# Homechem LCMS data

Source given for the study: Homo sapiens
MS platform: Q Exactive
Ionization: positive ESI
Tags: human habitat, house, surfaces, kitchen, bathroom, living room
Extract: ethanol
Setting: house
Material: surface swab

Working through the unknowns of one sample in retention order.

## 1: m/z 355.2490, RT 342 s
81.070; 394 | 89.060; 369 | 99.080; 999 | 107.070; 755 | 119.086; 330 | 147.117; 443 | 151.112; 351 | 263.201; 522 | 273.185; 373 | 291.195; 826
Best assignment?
C20H35O5+; most likely C20H34O5 as [M+H]+. No structure assigned.
Peaks:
81.070 C6H9+
99.080 C6H11O+
107.070 C4H11O3+
119.086 C9H11+
147.117 C11H15+
151.112 C10H15O+
263.201 C17H27O2+
273.185 C18H25O2+
291.195 C18H27O3+

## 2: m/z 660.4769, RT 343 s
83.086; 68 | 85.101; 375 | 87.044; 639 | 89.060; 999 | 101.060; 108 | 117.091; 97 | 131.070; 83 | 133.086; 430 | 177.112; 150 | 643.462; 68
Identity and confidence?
Small ions: 133.086 C6H13O3+, 131.070 C6H11O3+, 117.091 C6H13O2+, 101.060 C5H9O2+, 89.060 C4H9O2+, 87.044 C4H7O2+, 85.101 C6H13+, 83.086 C6H11+. Commonly read as 133.086 (polyethylene glycol unit), 89.060 (polyethylene glycol unit), though other structures fit.

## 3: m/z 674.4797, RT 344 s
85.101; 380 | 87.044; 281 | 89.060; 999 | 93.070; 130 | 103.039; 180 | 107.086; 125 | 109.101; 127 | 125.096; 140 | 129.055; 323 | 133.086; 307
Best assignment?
Small ions: 133.086 C6H13O3+, 129.055 C6H9O3+, 125.096 C8H13O+, 109.101 C8H13+, 107.086 C8H11+, 103.039 C4H7O3+, 93.070 C7H9+, 89.060 C4H9O2+, 87.044 C4H7O2+, 85.101 C6H13+. Commonly read as 133.086 (polyethylene glycol unit), 89.060 (polyethylene glycol unit), though other structures fit.

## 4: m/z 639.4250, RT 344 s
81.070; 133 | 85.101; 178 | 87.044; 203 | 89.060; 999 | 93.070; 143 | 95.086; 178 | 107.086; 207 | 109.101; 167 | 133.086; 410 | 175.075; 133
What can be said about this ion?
Small ions: 133.086 C6H13O3+, 109.101 C8H13+, 107.086 C8H11+, 95.086 C7H11+, 93.070 C7H9+, 89.060 C4H9O2+, 87.044 C4H7O2+, 85.101 C6H13+, 81.070 C6H9+. Commonly read as 133.086 (polyethylene glycol unit), 89.060 (polyethylene glycol unit), though other structures fit.

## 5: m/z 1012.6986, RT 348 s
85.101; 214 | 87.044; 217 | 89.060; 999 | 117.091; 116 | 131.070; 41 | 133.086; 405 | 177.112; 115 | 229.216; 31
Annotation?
C48H102NO20+; most likely C48H98O20 as [M+NH4]+. No structure assigned.
Chance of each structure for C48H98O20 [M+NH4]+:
CCCCCCCCCCOCCOCCOCCOCCOCCOCCOCCOCCOCCOCCOCCOCCOCCOCCOCCOCCOCCOCCOCCO, p=0.46
other, p=0.54
Peaks:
85.101 C6H13+
87.044 C4H7O2+
89.060 C4H9O2+
117.091 C6H13O2+
131.070 C6H11O3+
133.086 C6H13O3+
177.112 C8H17O4+

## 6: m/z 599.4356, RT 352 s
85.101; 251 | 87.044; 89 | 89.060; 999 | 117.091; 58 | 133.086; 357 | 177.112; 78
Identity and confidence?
Tentatively CCCCCCCCCCOCCOCCOCCOCCOCCOCCOCCOCCOCCOCCO or a related isomer (C30H62O11, [M+H]+).
Chance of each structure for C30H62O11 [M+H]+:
CCCCCCCCCCOCCOCCOCCOCCOCCOCCOCCOCCOCCOCCO, p=0.59
CCCCCCC(CCC)OCCOCCOCCOCCOCCOCCOCCOCCOCCOCCO, p=0.03
other, p=0.38
Peaks:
85.101 C6H13+
87.044 C4H7O2+
89.060 C4H9O2+
117.091 C6H13O2+
133.086 C6H13O3+
177.112 C8H17O4+

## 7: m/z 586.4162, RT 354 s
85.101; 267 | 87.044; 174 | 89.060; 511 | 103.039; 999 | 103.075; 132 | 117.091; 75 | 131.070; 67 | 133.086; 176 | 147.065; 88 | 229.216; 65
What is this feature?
Tentatively CCCCCCCCCCOCCOCCOCCOCCOCCOCCOCCOCCOCC(=O)O or a related isomer (C28H56O11, [M+NH4]+).
Chance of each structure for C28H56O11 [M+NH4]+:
CCCCCCCCCCOCCOCCOCCOCCOCCOCCOCCOCCOCC(=O)O, p=0.60
other, p=0.40
Peaks:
85.101 C6H13+
87.044 C4H7O2+
89.060 C4H9O2+
103.039 C4H7O3+
103.075 C5H11O2+
117.091 C6H13O2+
131.070 C6H11O3+
133.086 C6H13O3+
147.065 C6H11O4+
229.216 C14H29O2+

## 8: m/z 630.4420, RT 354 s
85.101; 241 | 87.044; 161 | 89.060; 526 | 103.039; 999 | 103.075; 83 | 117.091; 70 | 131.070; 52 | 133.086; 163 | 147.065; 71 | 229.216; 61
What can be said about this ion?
Tentatively CCCCCCCCCCOCCOCCOCCOCCOCCOCCOCCOCCOCCOCC(=O)O or a related isomer (C30H60O12, [M+NH4]+).
Chance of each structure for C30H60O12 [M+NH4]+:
CCCCCCCCCCOCCOCCOCCOCCOCCOCCOCCOCCOCCOCC(=O)O, p=0.69
other, p=0.31
Peaks:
85.101 C6H13+
87.044 C4H7O2+
89.060 C4H9O2+
103.039 C4H7O3+
103.075 C5H11O2+
117.091 C6H13O2+
131.070 C6H11O3+
133.086 C6H13O3+
147.065 C6H11O4+
229.216 C14H29O2+

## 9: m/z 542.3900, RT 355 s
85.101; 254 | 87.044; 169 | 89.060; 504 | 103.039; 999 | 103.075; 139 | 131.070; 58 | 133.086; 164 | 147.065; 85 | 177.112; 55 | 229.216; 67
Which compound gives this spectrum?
Tentatively CCCCCCCCCCOCCOCCOCCOCCOCCOCCOCCOCC(=O)O or a related isomer (C26H52O10, [M+NH4]+). Likely class: Carboxylic acids and derivatives.
Chance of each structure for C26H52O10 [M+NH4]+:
CCCCCCCCCCOCCOCCOCCOCCOCCOCCOCCOCC(=O)O, p=0.67
other, p=0.33
Peaks:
85.101 C6H13+
87.044 C4H7O2+
89.060 C4H9O2+
103.039 C4H7O3+
103.075 C5H11O2+
131.070 C6H11O3+
133.086 C6H13O3+
147.065 C6H11O4+
177.112 C8H17O4+
229.216 C14H29O2+

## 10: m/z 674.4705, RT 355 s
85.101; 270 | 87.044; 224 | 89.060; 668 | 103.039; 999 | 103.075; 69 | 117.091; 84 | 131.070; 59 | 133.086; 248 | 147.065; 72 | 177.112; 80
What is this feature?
Tentatively CCCCCCCCCCOCCOCCOCCOCCOCCOCCOCCOCCOCCOCCOCC(=O)O or a related isomer (C32H64O13, [M+NH4]+).
Chance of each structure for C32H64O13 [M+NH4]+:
CCCCCCCCCCOCCOCCOCCOCCOCCOCCOCCOCCOCCOCCOCC(=O)O, p=0.64
other, p=0.36
Peaks:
85.101 C6H13+
87.044 C4H7O2+
89.060 C4H9O2+
103.039 C4H7O3+
103.075 C5H11O2+
117.091 C6H13O2+
131.070 C6H11O3+
133.086 C6H13O3+
147.065 C6H11O4+
177.112 C8H17O4+

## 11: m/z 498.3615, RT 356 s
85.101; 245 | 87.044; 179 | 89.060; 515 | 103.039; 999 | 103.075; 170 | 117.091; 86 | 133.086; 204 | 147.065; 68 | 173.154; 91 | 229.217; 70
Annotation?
Ion formula probably C24H52NO9+. A better scan would help confirm this.
Chance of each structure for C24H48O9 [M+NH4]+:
CCCCCCCCCCOCCOCCOCCOCCOCCOCCOCC(=O)O, p=0.34
other, p=0.66
Peaks:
85.101 C6H13+
87.044 C4H7O2+
89.060 C4H9O2+
103.039 C4H7O3+
103.075 C5H11O2+
117.091 C6H13O2+
133.086 C6H13O3+
147.065 C6H11O4+
173.154 C10H21O2+
229.217 C14H29O2+

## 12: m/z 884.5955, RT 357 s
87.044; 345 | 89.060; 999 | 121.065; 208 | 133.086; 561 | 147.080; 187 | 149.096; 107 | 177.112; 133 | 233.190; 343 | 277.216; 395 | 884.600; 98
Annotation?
Tentatively CC(C)(C)CC(C)(C)c1ccc(OCCOCCOCCOCCOCCOCCOCCOCCOCCOCCOCCOCCOCCOCCOCCO)cc1 (C44H82O16, [M+NH4]+).
Chance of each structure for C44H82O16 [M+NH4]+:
CC(C)(C)CC(C)(C)c1ccc(OCCOCCOCCOCCOCCOCCOCCOCCOCCOCCOCCOCCOCCOCCOCCO)cc1, p=0.55
other, p=0.45
Peaks:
87.044 C4H7O2+
89.060 C4H9O2+
121.065 C8H9O+
133.086 C6H13O3+
147.080 C10H11O+
149.096 C10H13O+
177.112 C8H17O4+
233.190 C16H25O+
277.216 C18H29O2+
884.600 C44H86NO16+ precursor

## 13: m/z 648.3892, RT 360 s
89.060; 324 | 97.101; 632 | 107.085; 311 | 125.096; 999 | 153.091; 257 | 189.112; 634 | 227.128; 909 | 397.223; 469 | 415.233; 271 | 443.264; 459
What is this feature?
Small ions: 125.096 C8H13O+, 107.085 C8H11+, 97.101 C7H13+, 89.060 C4H9O2+. Commonly read as 89.060 (polyethylene glycol unit), though other structures fit.

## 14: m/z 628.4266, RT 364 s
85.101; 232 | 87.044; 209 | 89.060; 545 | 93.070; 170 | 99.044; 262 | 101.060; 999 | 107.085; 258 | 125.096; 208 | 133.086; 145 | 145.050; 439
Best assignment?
Small ions: 145.050 C6H9O4+, 133.086 C6H13O3+, 125.096 C8H13O+, 107.085 C8H11+, 101.060 C5H9O2+, 99.044 C5H7O2+, 93.070 C7H9+, 89.060 C4H9O2+, 87.044 C4H7O2+, 85.101 C6H13+. Commonly read as 89.060 (polyethylene glycol unit), though other structures fit.

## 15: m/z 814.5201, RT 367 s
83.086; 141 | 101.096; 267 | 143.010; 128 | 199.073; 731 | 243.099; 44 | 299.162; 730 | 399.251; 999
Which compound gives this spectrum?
[2M+NH4]+ of C18H39O7P, probably Tri(butoxyethyl)phosphate, CCCCOCCOP(=O)(OCCOCCCC)OCCOCCCC. Likely class: Organic phosphoric acids and derivatives. This ion alone may not settle the call.
Peaks:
83.086 C6H11+
101.096 C6H13O+ (*CCOCCCC)
143.010 C2H8O5P+
199.073 C6H16O5P+
243.099 C8H20O6P+
299.162 C12H28O6P+ (*OP(=O)(OCCOCCCC)OCCOCCCC)
399.251 C18H40O7P+

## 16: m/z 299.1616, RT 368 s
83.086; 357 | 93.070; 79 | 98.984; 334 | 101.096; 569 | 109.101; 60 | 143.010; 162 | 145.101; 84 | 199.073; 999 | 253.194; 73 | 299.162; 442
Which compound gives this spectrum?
[M+H]+ of C12H27O6P; probably Bis(2-butoxyethyl) hydrogen phosphate, CCCCOCCOP(=O)(O)OCCOCCCC or a near isomer. Likely class: Organic phosphoric acids and derivatives.
Chance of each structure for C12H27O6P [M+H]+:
Bis(2-butoxyethyl) hydrogen phosphate, CCCCOCCOP(=O)(O)OCCOCCCC, p=0.19
other, p=0.81
Peaks:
83.086 C6H11+
93.070 C7H9+
98.984 H4O4P+
101.096 C6H13O+
109.101 C8H13+
143.010 C2H8O5P+
145.101 C11H13+
199.073 C6H16O5P+
299.162 C12H28O6P+ precursor

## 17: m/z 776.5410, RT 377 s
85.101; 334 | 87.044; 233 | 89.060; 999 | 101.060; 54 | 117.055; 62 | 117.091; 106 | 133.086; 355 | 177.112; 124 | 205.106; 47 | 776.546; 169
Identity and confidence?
Small ions: 133.086 C6H13O3+, 117.091 C6H13O2+, 117.055 C5H9O3+, 101.060 C5H9O2+, 89.060 C4H9O2+, 87.044 C4H7O2+, 85.101 C6H13+. Commonly read as 133.086 (polyethylene glycol unit), 89.060 (polyethylene glycol unit), though other structures fit.

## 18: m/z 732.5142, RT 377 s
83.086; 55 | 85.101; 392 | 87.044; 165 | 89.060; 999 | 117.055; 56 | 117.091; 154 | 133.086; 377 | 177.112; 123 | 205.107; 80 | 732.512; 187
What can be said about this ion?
Ion formula probably C35H74NO14+.
Chance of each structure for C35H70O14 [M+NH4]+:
CCCCCCCCCCOCCOCCOCCOCCOCCOCCOCCOCCOCCOCCOCCOCCC(=O)O, p=0.24
CCCCCCCCCCOCCOCCOCCOCCOCCOCCOCCOCCOCCOCCOCCOCC(=O)OC, p=0.15
other, p=0.61
Peaks:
83.086 C6H11+
85.101 C6H13+
87.044 C4H7O2+
89.060 C4H9O2+
117.055 C5H9O3+
117.091 C6H13O2+
133.086 C6H13O3+
177.112 C8H17O4+
205.107 C9H17O5+
732.512 C35H74NO14+ precursor

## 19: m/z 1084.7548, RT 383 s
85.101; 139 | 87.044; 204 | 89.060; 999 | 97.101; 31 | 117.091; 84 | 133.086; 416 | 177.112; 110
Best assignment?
C52H110NO21+; most likely C52H106O21 as [M+NH4]+. No structure assigned.
Chance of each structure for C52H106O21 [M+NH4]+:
CCCCCCCCCCCCOCCOCCOCCOCCOCCOCCOCCOCCOCCOCCOCCOCCOCCOCCOCCOCCOCCOCCOCCOCCO, p=0.43
other, p=0.57
Peaks:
85.101 C6H13+
87.044 C4H7O2+
89.060 C4H9O2+
117.091 C6H13O2+
133.086 C6H13O3+
177.112 C8H17O4+

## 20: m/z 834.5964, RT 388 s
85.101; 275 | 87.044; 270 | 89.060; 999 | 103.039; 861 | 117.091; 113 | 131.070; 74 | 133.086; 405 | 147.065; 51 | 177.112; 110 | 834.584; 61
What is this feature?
Small ions: 147.065 C6H11O4+, 133.086 C6H13O3+, 131.070 C6H11O3+, 117.091 C6H13O2+, 103.039 C4H7O3+, 89.060 C4H9O2+, 87.044 C4H7O2+, 85.101 C6H13+. Commonly read as 133.086 (polyethylene glycol unit), 89.060 (polyethylene glycol unit), though other structures fit.

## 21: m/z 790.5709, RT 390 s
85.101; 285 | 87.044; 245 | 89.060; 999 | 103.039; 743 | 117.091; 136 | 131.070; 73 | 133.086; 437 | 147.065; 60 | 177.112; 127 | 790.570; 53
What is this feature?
Small ions: 147.065 C6H11O4+, 133.086 C6H13O3+, 131.070 C6H11O3+, 117.091 C6H13O2+, 103.039 C4H7O3+, 89.060 C4H9O2+, 87.044 C4H7O2+, 85.101 C6H13+. Commonly read as 133.086 (polyethylene glycol unit), 89.060 (polyethylene glycol unit), though other structures fit.

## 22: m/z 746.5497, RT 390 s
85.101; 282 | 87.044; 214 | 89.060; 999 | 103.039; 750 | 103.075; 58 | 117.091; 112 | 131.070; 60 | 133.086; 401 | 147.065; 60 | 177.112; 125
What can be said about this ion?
Small ions: 147.065 C6H11O4+, 133.086 C6H13O3+, 131.070 C6H11O3+, 117.091 C6H13O2+, 103.075 C5H11O2+, 103.039 C4H7O3+, 89.060 C4H9O2+, 87.044 C4H7O2+, 85.101 C6H13+. Commonly read as 133.086 (polyethylene glycol unit), 89.060 (polyethylene glycol unit), though other structures fit.

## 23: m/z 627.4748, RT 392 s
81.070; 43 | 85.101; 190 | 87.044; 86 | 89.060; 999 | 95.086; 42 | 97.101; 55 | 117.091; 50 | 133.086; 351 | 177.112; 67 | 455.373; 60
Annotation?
Small ions: 133.086 C6H13O3+, 117.091 C6H13O2+, 97.101 C7H13+, 89.060 C4H9O2+, 87.044 C4H7O2+, 85.101 C6H13+. Commonly read as 133.086 (polyethylene glycol unit), 89.060 (polyethylene glycol unit), though other structures fit.

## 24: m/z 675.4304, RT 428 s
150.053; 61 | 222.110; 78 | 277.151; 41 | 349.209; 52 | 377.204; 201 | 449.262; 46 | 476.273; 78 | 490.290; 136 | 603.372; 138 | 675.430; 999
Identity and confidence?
Ion formula probably C34H60N4NaO8+.
Peaks:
150.053 C6H9NNaO2+
222.110 C10H17NNaO3+
476.273 C23H39N3NaO6+
603.372 C30H52N4NaO7+
675.430 C34H60N4NaO8+ precursor

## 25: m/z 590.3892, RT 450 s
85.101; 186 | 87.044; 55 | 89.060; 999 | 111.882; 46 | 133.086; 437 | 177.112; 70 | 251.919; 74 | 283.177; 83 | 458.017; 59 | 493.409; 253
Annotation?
Ion formula probably C30H56NO10+.
Peaks:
85.101 C6H13+
87.044 C4H7O2+
89.060 C4H9O2+
133.086 C6H13O3+
177.112 C8H17O4+

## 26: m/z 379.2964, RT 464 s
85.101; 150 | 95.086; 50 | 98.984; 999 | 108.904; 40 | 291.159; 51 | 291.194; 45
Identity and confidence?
Ion formula probably C20H44O4P+. Likely class: Organic phosphoric acids and derivatives.
Chance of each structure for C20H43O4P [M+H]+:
didecyl hydrogen phosphate, CCCCCCCCCCOP(=O)(O)OCCCCCCCCCC, p=0.08
bis(3,7-dimethyloctyl) hydrogen phosphate, CC(C)CCCC(C)CCOP(=O)(O)OCCC(C)CCCC(C)C, p=0.03
other, p=0.89
Peaks:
85.101 C6H13+
95.086 C7H11+
98.984 H4O4P+

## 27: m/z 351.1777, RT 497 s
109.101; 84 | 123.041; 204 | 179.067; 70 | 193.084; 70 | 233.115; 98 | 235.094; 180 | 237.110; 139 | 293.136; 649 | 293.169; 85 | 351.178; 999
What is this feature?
C17H28NaO6+; most likely C17H28O6 as [M+Na]+. No structure assigned.
Peaks:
109.101 C8H13+
123.041 C5H8NaO2+
193.084 C9H14NaO3+
233.115 C12H18NaO3+
235.094 C11H16NaO4+
237.110 C11H18NaO4+
293.136 C14H22NaO5+
351.178 C17H28NaO6+ precursor
